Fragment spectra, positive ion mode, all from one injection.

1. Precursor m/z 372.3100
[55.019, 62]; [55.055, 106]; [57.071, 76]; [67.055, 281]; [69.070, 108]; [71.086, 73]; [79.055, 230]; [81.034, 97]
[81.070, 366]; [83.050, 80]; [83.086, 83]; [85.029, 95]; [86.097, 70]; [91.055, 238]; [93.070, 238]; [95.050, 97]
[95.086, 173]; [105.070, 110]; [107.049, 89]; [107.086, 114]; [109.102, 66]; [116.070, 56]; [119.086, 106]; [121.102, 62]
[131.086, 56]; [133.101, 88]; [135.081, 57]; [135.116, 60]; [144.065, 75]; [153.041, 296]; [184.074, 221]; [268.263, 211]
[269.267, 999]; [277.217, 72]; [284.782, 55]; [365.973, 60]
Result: Composition C21H42NO4+; not identified further. This scan alone may not settle the call. Retention 6.0 min.
Assigned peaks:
277.217 C18H29O2+ (loss of C3H13NO2)
268.263 C17H34NO+ (loss of C4H8O3)
144.065 C6H10NO3+
135.116 C10H15+
135.081 C9H11O+
133.101 C10H13+
131.086 C10H11+
121.102 C9H13+
119.086 C9H11+
116.070 C5H10NO2+
109.102 C8H13+
107.086 C8H11+
107.049 C7H7O+
105.070 C8H9+
95.086 C7H11+
95.050 C6H7O+
93.070 C7H9+
91.055 C7H7+
86.097 C5H12N+
85.029 C4H5O2+
83.086 C6H11+
83.050 C5H7O+
81.070 C6H9+
81.034 C5H5O+
79.055 C6H7+
71.086 C5H11+
69.070 C5H9+
67.055 C5H7+
57.071 C4H9+
55.055 C4H7+
55.019 C3H3O+

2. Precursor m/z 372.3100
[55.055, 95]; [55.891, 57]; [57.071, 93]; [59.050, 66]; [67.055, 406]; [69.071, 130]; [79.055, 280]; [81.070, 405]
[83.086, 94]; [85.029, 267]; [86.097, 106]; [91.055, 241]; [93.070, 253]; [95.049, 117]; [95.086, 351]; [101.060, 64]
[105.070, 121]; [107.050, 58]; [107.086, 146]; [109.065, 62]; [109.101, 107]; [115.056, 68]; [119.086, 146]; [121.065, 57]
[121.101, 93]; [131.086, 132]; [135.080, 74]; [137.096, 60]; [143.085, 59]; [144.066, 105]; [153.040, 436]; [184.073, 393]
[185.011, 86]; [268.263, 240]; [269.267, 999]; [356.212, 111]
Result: Fragments with one fitting formula: 144.066 C6H10NO3+, 131.086 C10H11+, 119.086 C9H11+, 115.056 C9H7+, 109.101 C8H13+, 107.086 C8H11+, 105.070 C8H9+, 95.086 C7H11+, 93.070 C7H9+, 91.055 C7H7+, 86.097 C5H12N+, 85.029 C4H5O2+, 83.086 C6H11+, 81.070 C6H9+, 79.055 C6H7+, 69.071 C5H9+, 67.055 C5H7+, 59.050 C3H7O+, 57.071 C4H9+, 55.055 C4H7+. No formula scored well. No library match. Retention 6.0 min.

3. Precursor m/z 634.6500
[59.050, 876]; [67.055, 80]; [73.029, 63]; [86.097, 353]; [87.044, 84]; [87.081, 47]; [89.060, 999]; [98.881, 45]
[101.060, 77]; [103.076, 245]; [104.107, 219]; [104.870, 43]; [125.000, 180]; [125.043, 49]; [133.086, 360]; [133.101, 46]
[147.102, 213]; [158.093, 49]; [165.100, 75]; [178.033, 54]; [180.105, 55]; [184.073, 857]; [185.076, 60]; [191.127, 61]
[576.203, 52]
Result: Fragments with one fitting formula: 104.107 C5H14NO+, 89.060 C4H9O2+, 87.044 C4H7O2+, 86.097 C5H12N+, 73.029 C3H5O2+, 67.055 C5H7+, 59.050 C3H7O+. No formula scored well. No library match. Retention 6.0 min.

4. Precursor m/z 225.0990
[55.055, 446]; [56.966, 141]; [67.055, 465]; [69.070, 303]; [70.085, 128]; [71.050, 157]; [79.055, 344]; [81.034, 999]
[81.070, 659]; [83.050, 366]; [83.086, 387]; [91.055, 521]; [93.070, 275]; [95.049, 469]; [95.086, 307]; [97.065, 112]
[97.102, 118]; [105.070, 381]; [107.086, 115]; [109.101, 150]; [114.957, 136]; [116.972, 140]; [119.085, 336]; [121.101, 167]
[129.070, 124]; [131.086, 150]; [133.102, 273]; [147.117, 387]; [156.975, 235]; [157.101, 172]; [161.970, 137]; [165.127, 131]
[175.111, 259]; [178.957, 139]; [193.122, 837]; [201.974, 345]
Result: Fragments with one fitting formula: 133.102 C10H13+, 131.086 C10H11+, 129.070 C10H9+, 121.101 C9H13+, 109.101 C8H13+, 107.086 C8H11+, 105.070 C8H9+, 95.086 C7H11+, 93.070 C7H9+, 91.055 C7H7+, 83.086 C6H11+, 81.070 C6H9+, 79.055 C6H7+, 69.070 C5H9+, 67.055 C5H7+, 55.055 C4H7+. No formula scored well. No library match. Retention 6.0 min.

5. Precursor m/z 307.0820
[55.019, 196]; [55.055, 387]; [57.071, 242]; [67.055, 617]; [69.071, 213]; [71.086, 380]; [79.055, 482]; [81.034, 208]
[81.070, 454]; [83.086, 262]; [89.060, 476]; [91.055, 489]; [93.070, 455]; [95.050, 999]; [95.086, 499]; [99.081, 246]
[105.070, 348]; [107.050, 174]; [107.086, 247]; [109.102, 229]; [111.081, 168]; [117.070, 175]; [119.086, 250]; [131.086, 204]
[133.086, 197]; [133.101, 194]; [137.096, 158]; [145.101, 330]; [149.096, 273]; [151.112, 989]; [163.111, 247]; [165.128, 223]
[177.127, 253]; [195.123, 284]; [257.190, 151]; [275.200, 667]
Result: Fragments with one fitting formula: 131.086 C10H11+, 119.086 C9H11+, 117.070 C9H9+, 109.102 C8H13+, 107.086 C8H11+, 105.070 C8H9+, 95.086 C7H11+, 93.070 C7H9+, 91.055 C7H7+, 89.060 C4H9O2+, 83.086 C6H11+, 81.070 C6H9+, 79.055 C6H7+, 71.086 C5H11+, 69.071 C5H9+, 67.055 C5H7+, 57.071 C4H9+, 55.055 C4H7+, 55.019 C3H3O+. No formula scored well. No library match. Retention 6.0 min.

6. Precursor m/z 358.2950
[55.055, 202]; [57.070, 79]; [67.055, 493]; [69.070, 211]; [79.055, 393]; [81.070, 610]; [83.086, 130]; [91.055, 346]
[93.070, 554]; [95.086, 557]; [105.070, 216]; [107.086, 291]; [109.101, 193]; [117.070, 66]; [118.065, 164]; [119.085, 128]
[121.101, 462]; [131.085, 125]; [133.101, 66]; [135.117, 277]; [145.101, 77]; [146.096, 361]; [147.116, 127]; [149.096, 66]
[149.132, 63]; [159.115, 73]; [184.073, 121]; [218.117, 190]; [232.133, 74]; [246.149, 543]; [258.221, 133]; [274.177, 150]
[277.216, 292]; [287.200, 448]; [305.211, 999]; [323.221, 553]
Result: Ion formula probably C20H40NO4+. Class: Fatty Acyls. This scan alone may not settle the call. Retention 6.0 min.
Assigned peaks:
277.216 C18H29O2+ (loss of C2H11NO2)
258.221 C18H28N+ (loss of C2H12O4)
149.132 C11H17+
149.096 C10H13O+
147.116 C11H15+
146.096 C10H12N+
145.101 C11H13+
135.117 C10H15+
133.101 C10H13+
131.085 C10H11+
121.101 C9H13+
119.085 C9H11+
118.065 C8H8N+
117.070 C9H9+
109.101 C8H13+
107.086 C8H11+
105.070 C8H9+
95.086 C7H11+
93.070 C7H9+
91.055 C7H7+
83.086 C6H11+
81.070 C6H9+
79.055 C6H7+
69.070 C5H9+
67.055 C5H7+
57.070 C4H9+
55.055 C4H7+

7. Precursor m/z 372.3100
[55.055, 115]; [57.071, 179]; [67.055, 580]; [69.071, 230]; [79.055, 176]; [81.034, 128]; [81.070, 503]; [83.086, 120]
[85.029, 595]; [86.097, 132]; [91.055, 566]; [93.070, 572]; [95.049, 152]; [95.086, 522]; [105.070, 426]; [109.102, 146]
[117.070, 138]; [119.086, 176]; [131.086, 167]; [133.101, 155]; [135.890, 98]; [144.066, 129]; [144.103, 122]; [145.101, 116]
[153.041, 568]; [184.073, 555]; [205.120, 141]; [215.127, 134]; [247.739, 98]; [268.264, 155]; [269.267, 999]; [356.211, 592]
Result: Fragments with one fitting formula: 145.101 C11H13+, 144.066 C6H10NO3+, 119.086 C9H11+, 117.070 C9H9+, 109.102 C8H13+, 105.070 C8H9+, 95.086 C7H11+, 93.070 C7H9+, 91.055 C7H7+, 86.097 C5H12N+, 85.029 C4H5O2+, 83.086 C6H11+, 81.070 C6H9+, 79.055 C6H7+, 69.071 C5H9+, 67.055 C5H7+, 57.071 C4H9+, 55.055 C4H7+. No formula scored well. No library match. Retention 6.0 min.

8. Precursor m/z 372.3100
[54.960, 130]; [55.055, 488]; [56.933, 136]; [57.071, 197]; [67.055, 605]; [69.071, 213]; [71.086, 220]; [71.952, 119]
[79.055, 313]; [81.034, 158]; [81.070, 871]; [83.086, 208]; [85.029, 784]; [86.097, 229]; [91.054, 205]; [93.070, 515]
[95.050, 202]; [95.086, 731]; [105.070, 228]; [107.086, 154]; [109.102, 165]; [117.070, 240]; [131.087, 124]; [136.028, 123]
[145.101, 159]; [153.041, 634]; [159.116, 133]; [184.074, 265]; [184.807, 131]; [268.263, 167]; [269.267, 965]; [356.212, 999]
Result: Composition C21H42NO4+; not identified further. Class: Fatty Acyls. This scan alone may not settle the call. Retention 6.0 min.
Assigned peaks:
268.263 C17H34NO+ (loss of C4H8O3)
145.101 C11H13+
131.087 C10H11+
117.070 C9H9+
109.102 C8H13+
107.086 C8H11+
105.070 C8H9+
95.086 C7H11+
95.050 C6H7O+
93.070 C7H9+
91.054 C7H7+
86.097 C5H12N+
85.029 C4H5O2+
83.086 C6H11+
81.070 C6H9+
81.034 C5H5O+
79.055 C6H7+
71.086 C5H11+
69.071 C5H9+
67.055 C5H7+
57.071 C4H9+
55.055 C4H7+

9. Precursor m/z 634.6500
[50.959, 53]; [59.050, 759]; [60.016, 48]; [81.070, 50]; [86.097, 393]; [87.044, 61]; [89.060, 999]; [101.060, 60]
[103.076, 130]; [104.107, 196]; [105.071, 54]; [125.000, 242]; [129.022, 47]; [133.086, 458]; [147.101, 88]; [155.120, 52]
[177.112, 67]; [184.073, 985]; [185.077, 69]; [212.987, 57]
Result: Fragments with one fitting formula: 155.120 C8H15N2O+, 105.071 C8H9+, 104.107 C5H14NO+, 89.060 C4H9O2+, 87.044 C4H7O2+, 86.097 C5H12N+, 81.070 C6H9+, 59.050 C3H7O+. No formula scored well. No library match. Retention 6.0 min.

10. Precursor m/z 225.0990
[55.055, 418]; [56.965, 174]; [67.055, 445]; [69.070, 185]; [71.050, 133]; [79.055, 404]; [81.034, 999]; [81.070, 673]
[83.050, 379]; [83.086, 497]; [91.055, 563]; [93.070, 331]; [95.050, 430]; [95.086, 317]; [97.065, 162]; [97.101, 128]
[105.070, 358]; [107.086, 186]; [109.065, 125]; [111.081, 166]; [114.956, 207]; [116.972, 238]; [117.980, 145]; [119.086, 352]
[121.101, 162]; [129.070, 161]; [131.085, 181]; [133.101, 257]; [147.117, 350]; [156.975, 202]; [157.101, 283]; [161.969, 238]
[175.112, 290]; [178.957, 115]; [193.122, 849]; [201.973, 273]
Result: Fragments with one fitting formula: 157.101 C12H13+, 129.070 C10H9+, 119.086 C9H11+, 107.086 C8H11+, 105.070 C8H9+, 95.086 C7H11+, 93.070 C7H9+, 91.055 C7H7+, 83.086 C6H11+, 81.070 C6H9+, 79.055 C6H7+, 69.070 C5H9+, 67.055 C5H7+, 55.055 C4H7+. No formula scored well. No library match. Retention 6.0 min.

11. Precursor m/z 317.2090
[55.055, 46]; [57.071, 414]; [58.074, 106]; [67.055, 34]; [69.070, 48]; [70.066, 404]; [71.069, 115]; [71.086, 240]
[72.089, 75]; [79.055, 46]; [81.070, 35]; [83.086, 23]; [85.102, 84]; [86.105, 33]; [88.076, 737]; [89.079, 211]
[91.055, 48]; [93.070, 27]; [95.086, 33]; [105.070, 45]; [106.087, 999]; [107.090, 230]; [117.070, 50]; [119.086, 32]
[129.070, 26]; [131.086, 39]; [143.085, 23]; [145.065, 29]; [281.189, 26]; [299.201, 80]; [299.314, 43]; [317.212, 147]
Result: Fragments with one fitting formula: 106.087 C4H12NO2+, 88.076 C4H10NO+, 85.102 C6H13+, 71.086 C5H11+, 70.066 C4H8N+, 57.071 C4H9+. No formula scored well. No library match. Retention 6.0 min.

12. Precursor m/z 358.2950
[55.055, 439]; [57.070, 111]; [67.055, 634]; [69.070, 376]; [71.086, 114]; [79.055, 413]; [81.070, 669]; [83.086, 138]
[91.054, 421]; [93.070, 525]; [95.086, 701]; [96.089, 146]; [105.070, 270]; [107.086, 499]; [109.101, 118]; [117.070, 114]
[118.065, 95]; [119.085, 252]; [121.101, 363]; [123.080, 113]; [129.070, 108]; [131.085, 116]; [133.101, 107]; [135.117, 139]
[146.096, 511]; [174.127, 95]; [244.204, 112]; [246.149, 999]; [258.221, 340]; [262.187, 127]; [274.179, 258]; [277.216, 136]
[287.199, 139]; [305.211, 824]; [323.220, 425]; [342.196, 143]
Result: Ion formula probably C20H40NO4+. This scan alone may not settle the call. Retention 6.0 min.
Assigned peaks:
277.216 C18H29O2+ (loss of C2H11NO2)
258.221 C18H28N+ (loss of C2H12O4)
174.127 C12H16N+ (loss of C8H24O4)
146.096 C10H12N+
135.117 C10H15+
133.101 C10H13+
131.085 C10H11+
129.070 C10H9+
123.080 C8H11O+
121.101 C9H13+
119.085 C9H11+
118.065 C8H8N+
117.070 C9H9+
109.101 C8H13+
107.086 C8H11+
105.070 C8H9+
95.086 C7H11+
93.070 C7H9+
91.054 C7H7+
83.086 C6H11+
81.070 C6H9+
79.055 C6H7+
71.086 C5H11+
69.070 C5H9+
67.055 C5H7+
57.070 C4H9+
55.055 C4H7+

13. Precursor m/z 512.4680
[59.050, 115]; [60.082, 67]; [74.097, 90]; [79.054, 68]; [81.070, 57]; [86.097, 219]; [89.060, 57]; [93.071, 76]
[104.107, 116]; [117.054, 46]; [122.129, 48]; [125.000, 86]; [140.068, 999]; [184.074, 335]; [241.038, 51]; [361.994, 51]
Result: Fragments with one fitting formula: 104.107 C5H14NO+, 93.071 C7H9+, 89.060 C4H9O2+, 86.097 C5H12N+, 81.070 C6H9+, 79.054 C6H7+, 74.097 C4H12N+, 60.082 C3H10N+, 59.050 C3H7O+. No formula scored well. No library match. Retention 6.0 min.

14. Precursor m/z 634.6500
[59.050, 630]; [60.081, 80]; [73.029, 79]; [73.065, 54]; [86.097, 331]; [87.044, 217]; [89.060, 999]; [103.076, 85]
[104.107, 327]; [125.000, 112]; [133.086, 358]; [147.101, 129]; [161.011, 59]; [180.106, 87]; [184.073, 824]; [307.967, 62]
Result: Fragments with one fitting formula: 104.107 C5H14NO+, 89.060 C4H9O2+, 87.044 C4H7O2+, 86.097 C5H12N+, 73.029 C3H5O2+, 60.081 C3H10N+, 59.050 C3H7O+. No formula scored well. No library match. Retention 6.0 min.

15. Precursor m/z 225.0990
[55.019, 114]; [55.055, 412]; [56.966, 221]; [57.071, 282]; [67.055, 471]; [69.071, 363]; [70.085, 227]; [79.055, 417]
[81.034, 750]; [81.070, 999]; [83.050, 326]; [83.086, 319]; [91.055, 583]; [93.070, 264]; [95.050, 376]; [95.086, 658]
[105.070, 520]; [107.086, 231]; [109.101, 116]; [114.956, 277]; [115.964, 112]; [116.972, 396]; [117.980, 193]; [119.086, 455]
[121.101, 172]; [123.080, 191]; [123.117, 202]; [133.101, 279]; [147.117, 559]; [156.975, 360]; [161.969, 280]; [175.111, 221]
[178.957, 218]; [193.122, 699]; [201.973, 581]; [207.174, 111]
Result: Likely inorganic or metal-containing ion. This scan alone may not settle the call. Retention 6.0 min.

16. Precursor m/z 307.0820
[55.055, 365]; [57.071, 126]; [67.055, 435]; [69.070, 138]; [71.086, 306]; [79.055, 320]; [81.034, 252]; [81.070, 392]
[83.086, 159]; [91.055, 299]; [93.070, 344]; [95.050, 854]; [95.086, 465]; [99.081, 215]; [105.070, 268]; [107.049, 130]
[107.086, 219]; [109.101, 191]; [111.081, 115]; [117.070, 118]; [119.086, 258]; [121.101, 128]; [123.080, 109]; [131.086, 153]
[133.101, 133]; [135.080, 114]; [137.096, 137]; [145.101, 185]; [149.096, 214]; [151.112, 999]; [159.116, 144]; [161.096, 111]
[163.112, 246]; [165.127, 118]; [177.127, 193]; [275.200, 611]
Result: Fragments with one fitting formula: 145.101 C11H13+, 121.101 C9H13+, 119.086 C9H11+, 117.070 C9H9+, 109.101 C8H13+, 107.086 C8H11+, 105.070 C8H9+, 95.086 C7H11+, 93.070 C7H9+, 91.055 C7H7+, 83.086 C6H11+, 81.070 C6H9+, 79.055 C6H7+, 71.086 C5H11+, 69.070 C5H9+, 67.055 C5H7+, 57.071 C4H9+, 55.055 C4H7+. No formula scored well. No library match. Retention 6.0 min.

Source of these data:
Sample origin: Papio
Mass spectrometer: Q Exactive
Study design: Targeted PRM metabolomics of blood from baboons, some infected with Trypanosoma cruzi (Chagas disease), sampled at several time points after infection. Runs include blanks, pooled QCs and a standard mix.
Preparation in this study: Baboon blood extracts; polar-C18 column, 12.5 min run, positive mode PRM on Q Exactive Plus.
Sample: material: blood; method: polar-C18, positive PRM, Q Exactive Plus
Dataset: Massive UTEP BB Pos PRM 04192019
Accession: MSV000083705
